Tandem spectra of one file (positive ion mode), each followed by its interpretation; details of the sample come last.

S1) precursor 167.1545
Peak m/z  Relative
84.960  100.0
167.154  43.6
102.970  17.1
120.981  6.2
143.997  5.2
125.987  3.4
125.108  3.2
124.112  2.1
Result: Best ion formula, uncertain: C10H19N2+. This spectrum alone may not be enough to confirm it. Some main peaks are unassigned, so the spectrum may be mixed. Eluted at 184 s.

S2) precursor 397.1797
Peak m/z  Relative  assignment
234.149  100.0  C14H20NO2+ loss of C5H9NO3S
235.152  18.9
176.107  10.5  C11H14NO+
192.139  9.3  C12H18NO+
216.138  7.7  C14H18NO+ loss of C5H11NO4S
148.076  6.6  C9H10NO+
Result: C19H29N2O5S+; most likely C19H28N2O5S as [M+H]+. No structure assigned. Eluted at 181 s.

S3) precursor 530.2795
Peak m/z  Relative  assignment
126.022  100.0  C2H8NO3S+
351.232  57.1  C24H31O2+ loss of C2H13NO6S
369.242  41.4  C24H33O3+ loss of C2H11NO5S
335.237  39.9  C24H31O+ loss of C2H13NO7S
211.149  29.2  C16H19+
323.238  27.5  C23H31O+
229.159  20.0  C16H21O+
95.086  19.5  C7H11+
305.227  17.1  C23H29+
223.148  16.4  C17H19+
197.133  16.1  C15H17+
225.164  16.1  C17H21+
333.221  15.6  C24H29O+ loss of C2H15NO7S
352.236  15.6
253.159  14.9  C18H21O+
159.117  14.0  C12H15+
169.102  13.7  C13H13+
209.133  13.6  C16H17+
145.102  13.5  C11H13+
86.097  13.0  C5H12N+
341.247  12.4  C23H33O2+ loss of C3H11NO6S
227.143  12.4  C16H19O+
199.149  12.0  C15H19+
317.227  11.9  C24H29+
460.250  11.7  C23H40O7S+•
121.102  11.4  C9H13+
143.086  11.0  C11H11+
213.164  10.3  C16H21+
Result: Best ion formula, uncertain: C26H44NO8S+. Eluted at 184 s.

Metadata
Species: Mus musculus
Instrument: Q Exactive
Preparation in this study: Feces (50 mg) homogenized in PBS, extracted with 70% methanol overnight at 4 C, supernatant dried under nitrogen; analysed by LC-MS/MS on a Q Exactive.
Treatment: mono-colonized with Bifidobacterium breve
Material: feces
Title: Mono-Colonized GF Reporter Mice
